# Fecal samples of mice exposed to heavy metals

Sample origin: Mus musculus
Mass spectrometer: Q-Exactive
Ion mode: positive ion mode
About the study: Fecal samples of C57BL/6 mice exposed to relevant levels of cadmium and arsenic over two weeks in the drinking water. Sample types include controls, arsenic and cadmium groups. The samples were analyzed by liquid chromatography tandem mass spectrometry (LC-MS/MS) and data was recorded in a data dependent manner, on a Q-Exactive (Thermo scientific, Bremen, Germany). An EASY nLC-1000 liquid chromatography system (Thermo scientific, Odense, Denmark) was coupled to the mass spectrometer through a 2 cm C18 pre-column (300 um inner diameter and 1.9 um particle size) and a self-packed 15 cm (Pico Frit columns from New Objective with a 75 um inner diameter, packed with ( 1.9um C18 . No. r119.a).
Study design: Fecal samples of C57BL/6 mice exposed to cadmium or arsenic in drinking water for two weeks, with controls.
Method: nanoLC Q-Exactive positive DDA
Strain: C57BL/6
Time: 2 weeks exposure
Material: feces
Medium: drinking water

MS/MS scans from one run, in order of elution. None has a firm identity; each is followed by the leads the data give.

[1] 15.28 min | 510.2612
71.0500 (3)
99.0812 (3)
120.0813 (19) (C8H10N+)
130.0656 (11) (C9H8N+)
146.0603 (4)
159.0921 (45) (C10H11N2+)
166.0867 (32) (C9H12NO2+)
187.0873 (8) (C11H11N2O+)
188.0711 (100) (C11H10NO2+)
190.1234 (3)
205.0978 (71) (C11H13N2O2+)
229.1341 (37) (C14H17N2O+)
257.1293 (5) (C15H17N2O2+)
275.1403 (5) (C15H19N2O3+)
Call: Ion formula probably C28H36N3O6+.

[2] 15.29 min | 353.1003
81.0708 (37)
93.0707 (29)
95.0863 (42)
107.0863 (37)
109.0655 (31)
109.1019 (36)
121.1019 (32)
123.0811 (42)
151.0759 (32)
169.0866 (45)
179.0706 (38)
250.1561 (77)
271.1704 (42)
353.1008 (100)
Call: Small ions: 123.0811 C8H11O+, 121.1019 C9H13+, 109.1019 C8H13+, 109.0655 C7H9O+, 107.0863 C8H11+, 95.0863 C7H11+, 93.0707 C7H9+, 81.0708 C6H9+. Formula: undetermined. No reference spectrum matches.

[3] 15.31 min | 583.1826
161.0603 (35) (C10H9O2+)
203.0711 (24) (C12H11O3+)
227.0709 (11) (C14H11O3+)
247.0608 (19) (C13H11O5+)
259.0974 (43) (C15H15O4+)
297.0773 (17) (C17H13O5+)
301.1083 (100) (C17H17O5+)
311.0925 (16) (C18H15O5+)
329.1032 (29) (C18H17O6+)
429.1353 (13) (C26H21O6+)
461.1609 (11) (C27H25O7+)
485.1612 (13) (C29H25O7+ (CH6O5 lost))
503.1721 (11) (C29H27O8+ (CH4O4 lost))
511.1409 (14) (C30H23O8+ (H8O4 lost))
Call: Ion formula probably C30H31O12+.

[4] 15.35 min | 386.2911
60.0818 (26) (C3H10N+)
67.0552 (12) (C5H7+)
81.0707 (21) (C6H9+)
83.0863 (32) (C6H11+)
85.0292 (24) (C4H5O2+)
95.0862 (79) (C7H11+)
97.1019 (9) (C7H13+)
109.1017 (83) (C8H13+)
123.1174 (15) (C9H15+)
144.1023 (9) (C7H14NO2+)
165.1643 (43) (C12H21+)
183.1750 (59) (C12H23O+)
201.0555 (8)
386.2914 (100) (C21H40NO5+ (precursor))
Call: Ion C21H40NO5+, likely [M+H]+ of C21H39NO5; structure open.

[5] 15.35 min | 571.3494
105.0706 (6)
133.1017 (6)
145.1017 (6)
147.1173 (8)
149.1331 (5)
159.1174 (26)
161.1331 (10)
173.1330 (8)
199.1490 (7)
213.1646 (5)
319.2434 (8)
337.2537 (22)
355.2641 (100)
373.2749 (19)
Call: Ion C30H51O10+, likely [M+H]+ of C30H50O10; structure open. Much of the strong signal is not assigned to this ion.

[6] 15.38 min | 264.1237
57.0709 (56) (C4H9+)
85.0656 (20) (C5H9O+)
95.0500 (3)
113.0604 (4) (C6H9O2+)
134.0605 (100) (C8H8NO+)
135.0445 (3)
172.0757 (3)
190.1223 (3)
200.1076 (18) (C13H14NO+ (CH2O2 + H2O lost))
218.0842 (3)
218.1181 (16) (C13H16NO2+ (CH2O2 lost))
228.1023 (5) (C14H14NO2+ (2 H2O lost))
247.1338 (3)
264.1247 (3) (C14H18NO4+ (precursor))
Call: Ion C14H18NO4+, likely [M+H]+ of C14H17NO4; structure open.

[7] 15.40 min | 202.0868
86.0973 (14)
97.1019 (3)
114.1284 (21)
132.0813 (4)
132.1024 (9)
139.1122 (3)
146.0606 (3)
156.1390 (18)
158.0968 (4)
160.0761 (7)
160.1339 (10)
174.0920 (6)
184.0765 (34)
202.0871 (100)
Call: Losses from the precursor: H2O to 184.0765, CO to 174.0920, C2H2O to 160.0761, CO2 to 158.0968. Small ions: 158.0968 C11H12N+, 139.1122 C9H15O+, 132.0813 C9H10N+. Formula: undetermined. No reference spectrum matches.

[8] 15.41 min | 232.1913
57.0709 (6) (C4H9+ from *CCCC)
70.0661 (8) (C4H8N+)
88.0765 (61) (C4H10NO+)
95.0863 (5) (C7H11+)
97.0655 (20) (C6H9O+)
99.0448 (5) (C5H7O2+)
101.0605 (3)
106.0869 (100) (C4H12NO2+ from *N(CCO)CCO)
109.1018 (3)
127.1123 (3)
144.0449 (4)
171.1385 (30) (C10H19O2+ (C2H7NO lost))
214.1810 (4)
232.1915 (5) (C12H26NO3+ (precursor))
Call: Likely N,N-bis(2-hydroxyethyl)octanamide, CCCCCCCC(=O)N(CCO)CCO (C12H25NO3, [M+H]+). Class: Fatty Acyls.
Possible structures for C12H25NO3 [M+H]+ (probability): 0.77 N,N-bis(2-hydroxyethyl)octanamide, CCCCCCCC(=O)N(CCO)CCO; 0.23 none of these

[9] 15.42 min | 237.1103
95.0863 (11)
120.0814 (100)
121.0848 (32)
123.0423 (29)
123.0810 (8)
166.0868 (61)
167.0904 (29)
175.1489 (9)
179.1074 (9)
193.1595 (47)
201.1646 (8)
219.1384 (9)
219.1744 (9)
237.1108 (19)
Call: Small ions: 123.0810 C8H11O+, 120.0814 C8H10N+, 95.0863 C7H11+. Commonly read as 120.0814 (phenylalanine immonium), though other structures fit. Formula: undetermined. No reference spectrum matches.

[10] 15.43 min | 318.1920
95.0863 (30) (C7H11+)
97.0656 (99) (C6H9O+)
99.0448 (100) (C5H7O2+)
101.0605 (59) (C5H9O2+)
109.0653 (14) (C7H9O+)
109.1020 (15) (C8H13+)
111.0813 (17) (C7H11O+)
113.0603 (23) (C6H9O2+)
115.0761 (63) (C6H11O2+)
123.0812 (23) (C8H11O+)
137.0966 (21) (C9H13O+)
157.0866 (30) (C8H13O3+)
254.1998 (12)
272.2107 (15)
Call: Ion C15H28NO6+, likely [M+NH4]+ of C15H24O6; structure open.
Possible structures for C15H24O6 [M+NH4]+ (probability): 0.11 CC=COC1C(C2COC(C)(C)O2)OC2OC(C)(C)OC21; 0.89 none of these

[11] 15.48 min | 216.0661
57.0709 (5)
86.0972 (12)
95.0863 (5)
97.0655 (20)
98.0688 (4)
99.0448 (7)
132.1024 (5)
155.0711 (5)
156.0812 (7)
170.0605 (100) (C11H8NO+ (CH2O2 lost))
170.0968 (15)
173.0816 (5)
198.0923 (11)
216.0665 (4) (C12H10NO3+ (precursor))
Call: Ion C12H10NO3+, likely [M+H]+ of C12H9NO3; structure open.

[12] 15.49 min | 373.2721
81.0707 (16) (C6H9+)
95.0863 (14) (C7H11+)
107.0862 (13) (C8H11+)
121.1017 (14) (C9H13+)
135.1173 (13) (C10H15+)
149.1331 (15) (C11H17+)
159.1174 (17) (C12H15+)
177.1280 (98) (C12H17O+)
194.1547 (39)
212.1653 (59)
220.1338 (14)
276.2332 (24)
294.2438 (100)
355.2641 (33) (C24H35O2+ (H2O lost))
Call: Ion formula probably C24H37O3+.

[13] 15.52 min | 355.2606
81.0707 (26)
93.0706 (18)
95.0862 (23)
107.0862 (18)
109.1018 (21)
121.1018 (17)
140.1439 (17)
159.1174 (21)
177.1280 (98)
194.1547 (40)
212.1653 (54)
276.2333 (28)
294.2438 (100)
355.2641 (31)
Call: Candidate ion formulas, none certain: C19H35N2O4+, score 0.56. Top candidate: [M+H]+ of C19H34N2O4. If C19H35N2O4+: peaks explained: 294.2438 C18H32NO2+, 276.2333 C18H30NO+, 212.1653 C12H22NO2+, 194.1547 C12H20NO+, 177.1280 C12H17O+, 159.1174 C12H15+, 140.1439 C9H18N+, 121.1018 C9H13+, 109.1018 C8H13+, 107.0862 C8H11+, 95.0862 C7H11+, 93.0706 C7H9+, 81.0707 C6H9+. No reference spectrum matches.

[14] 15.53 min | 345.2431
81.0707 (25) (C6H9+)
107.0861 (27) (C8H11+)
121.1017 (71) (C9H13+)
125.0966 (35) (C8H13O+)
139.1122 (43) (C9H15O+)
159.1172 (31) (C12H15+)
193.1230 (24) (C12H17O2+)
203.1284 (41)
211.1330 (33) (C12H19O3+)
253.1958 (66) (C19H25+ (C3H8O3 lost))
273.1858 (69) (C18H25O2+ (C4H8O lost))
281.2272 (22) (C21H29+ (CH2O2 + H2O lost))
291.1957 (72)
327.2329 (100) (C22H31O2+ (H2O lost))
Call: Ion formula probably C22H33O3+.

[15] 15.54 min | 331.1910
81.0707 (15) (C6H9+)
95.0862 (20) (C7H11+)
107.0862 (13) (C8H11+)
109.1017 (14) (C8H13+)
121.1018 (19) (C9H13+)
135.1172 (15) (C10H15+)
211.0761 (16)
239.1800 (18) (C18H23+ (C2H4O4 lost))
253.0866 (100)
271.0973 (34)
277.2174 (18)
285.1859 (44) (C19H25O2+ (CH2O2 lost))
287.0825 (19)
331.1916 (57) (C20H27O4+ (precursor))
Call: The ion is C20H27O4+.

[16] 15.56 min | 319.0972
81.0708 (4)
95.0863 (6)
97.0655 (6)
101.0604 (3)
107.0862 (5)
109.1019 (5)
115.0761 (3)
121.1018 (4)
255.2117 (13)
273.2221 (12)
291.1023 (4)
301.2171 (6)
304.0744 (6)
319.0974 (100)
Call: The ion is C20H15O4+. This ion alone may not settle the call.

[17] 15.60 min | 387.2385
95.0863 (28) (C7H11+)
97.0655 (27) (C6H9O+)
107.0862 (31) (C8H11+)
109.1018 (21) (C8H13+)
121.1018 (100) (C9H13+)
123.0810 (25) (C8H11O+)
149.0966 (31) (C10H13O+)
167.1070 (25) (C10H15O2+)
169.0865 (35) (C9H13O3+)
253.1059 (44)
279.0855 (48)
325.0901 (53)
351.2330 (43)
369.2437 (34)
Call: Ion C20H35O7+, likely [M+H]+ of C20H34O7; structure open.

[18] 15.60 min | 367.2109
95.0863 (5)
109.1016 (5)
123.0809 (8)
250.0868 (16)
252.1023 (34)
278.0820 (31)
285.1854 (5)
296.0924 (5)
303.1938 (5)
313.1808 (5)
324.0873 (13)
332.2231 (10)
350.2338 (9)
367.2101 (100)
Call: Losses from the precursor: 3 H2O to 313.1808. Small ions: 123.0809 C8H11O+, 109.1016 C8H13+, 95.0863 C7H11+. Formula: undetermined. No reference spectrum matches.

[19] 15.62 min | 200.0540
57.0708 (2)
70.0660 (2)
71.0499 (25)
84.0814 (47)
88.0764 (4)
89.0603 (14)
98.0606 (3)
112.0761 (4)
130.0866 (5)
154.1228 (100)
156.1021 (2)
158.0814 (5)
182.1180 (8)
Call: Small ions: 89.0603 C4H9O2+, 71.0499 C4H7O+. Formula: undetermined. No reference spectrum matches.

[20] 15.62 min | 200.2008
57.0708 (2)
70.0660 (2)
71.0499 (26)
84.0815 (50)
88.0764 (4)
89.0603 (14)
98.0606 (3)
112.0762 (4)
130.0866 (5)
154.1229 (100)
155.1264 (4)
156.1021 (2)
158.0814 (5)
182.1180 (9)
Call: Small ions: 84.0815 C5H10N+, 71.0499 C4H7O+. Commonly read as 84.0815 (lysine or pipecolate immonium), though other structures fit. Formula: undetermined. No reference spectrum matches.

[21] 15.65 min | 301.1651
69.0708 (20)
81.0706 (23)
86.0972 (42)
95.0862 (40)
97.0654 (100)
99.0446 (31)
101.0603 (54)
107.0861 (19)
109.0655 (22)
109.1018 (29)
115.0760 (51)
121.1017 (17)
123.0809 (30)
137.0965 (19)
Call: Losses from the precursor: C6H12O6 to 121.1017. Small ions: 123.0809 C8H11O+, 121.1017 C9H13+, 115.0760 C6H11O2+, 109.1018 C8H13+, 109.0655 C7H9O+, 107.0861 C8H11+, 101.0603 C5H9O2+, 99.0446 C5H7O2+, 97.0654 C6H9O+, 95.0862 C7H11+, 86.0972 C5H12N+, 81.0706 C6H9+, 69.0708 C5H9+. Commonly read as 86.0972 (leucine or isoleucine immonium), though other structures fit. Formula: undetermined. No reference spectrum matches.

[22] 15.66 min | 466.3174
76.0402 (100) (C2H6NO2+)
95.0863 (16) (C7H11+)
147.1174 (17) (C11H15+)
158.0817 (15) (C7H12NO3+)
159.1173 (29) (C12H15+)
161.1330 (25) (C12H17+)
173.1330 (14) (C13H17+)
199.1489 (16) (C15H19+)
211.1495 (15) (C16H19+)
213.1647 (14) (C16H21+)
319.2432 (42) (C24H31+)
337.2537 (76) (C24H33O+)
355.2640 (34) (C24H35O2+)
412.2864 (24) (C26H38NO3+ (3 H2O lost))
Call: Tentatively glycohyocholic acid, CC(CCC(=O)NCC(=O)O)C1CCC2C3C(O)C(O)C4CC(O)CCC4(C)C3CCC12C (C26H43NO6, [M+H]+).
Possible structures for C26H43NO6 [M+H]+ (probability): 0.67 glycohyocholic acid, CC(CCC(=O)NCC(=O)O)C1CCC2C3C(O)C(O)C4CC(O)CCC4(C)C3CCC12C; 0.33 none of these

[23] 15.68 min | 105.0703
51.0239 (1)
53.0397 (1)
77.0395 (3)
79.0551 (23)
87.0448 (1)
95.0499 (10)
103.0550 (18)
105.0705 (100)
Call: The ion is C8H9+.

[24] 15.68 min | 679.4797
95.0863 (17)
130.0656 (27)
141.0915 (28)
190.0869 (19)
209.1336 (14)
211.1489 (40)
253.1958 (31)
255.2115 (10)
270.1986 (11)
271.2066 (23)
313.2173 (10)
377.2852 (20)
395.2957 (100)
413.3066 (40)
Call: Small ions: 141.0915 C8H13O2+, 130.0656 C9H8N+, 95.0863 C7H11+. Commonly read as 130.0656 (indole methylene), though other structures fit. Formula: undetermined. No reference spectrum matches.

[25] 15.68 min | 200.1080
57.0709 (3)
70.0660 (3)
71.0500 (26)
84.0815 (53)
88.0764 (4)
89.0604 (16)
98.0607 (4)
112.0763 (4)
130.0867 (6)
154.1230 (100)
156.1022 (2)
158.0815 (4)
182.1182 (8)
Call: Formula: undetermined. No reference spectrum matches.

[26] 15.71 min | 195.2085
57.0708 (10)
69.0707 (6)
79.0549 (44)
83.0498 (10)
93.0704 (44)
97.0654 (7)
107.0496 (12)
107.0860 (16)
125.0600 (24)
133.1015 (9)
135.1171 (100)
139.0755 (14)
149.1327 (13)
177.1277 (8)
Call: Formula: undetermined. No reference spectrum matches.

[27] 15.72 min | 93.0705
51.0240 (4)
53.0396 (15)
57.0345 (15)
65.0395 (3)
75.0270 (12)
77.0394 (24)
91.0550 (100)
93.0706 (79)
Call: Ion formula probably C7H9+. A better scan would help confirm this.

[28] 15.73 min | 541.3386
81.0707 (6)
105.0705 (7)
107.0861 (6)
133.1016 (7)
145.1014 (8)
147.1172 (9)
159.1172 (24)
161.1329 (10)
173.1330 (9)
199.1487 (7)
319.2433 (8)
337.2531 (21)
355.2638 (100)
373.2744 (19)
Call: Ion C29H49O9+, likely [M+H]+ of C29H48O9; structure open. Much of the strong signal is not assigned to this ion.

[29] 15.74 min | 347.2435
81.0707 (22) (C6H9+)
95.0862 (22) (C7H11+)
109.1018 (21) (C8H13+)
121.1017 (19) (C9H13+)
133.1017 (18) (C10H13+)
145.1016 (15) (C11H13+)
147.1172 (16) (C11H15+)
149.0966 (16) (C10H13O+)
155.1071 (14) (C9H15O2+)
159.1172 (16) (C12H15+)
177.1280 (13) (C12H17O+)
257.1908 (17) (C18H25O+ (H10O5 lost))
275.2014 (100) (C18H27O2+ (H8O4 lost))
293.2121 (59) (C18H29O3+ (3 H2O lost))
Call: Ion C18H35O6+, likely [M+H]+ of C18H34O6; structure open. Class: Fatty Acyls.
Possible structures for C18H34O6 [M+H]+ (probability): 0.30 Phloionic acid, O=C(O)CCCCCCCC(O)C(O)CCCCCCCC(=O)O; 0.70 none of these
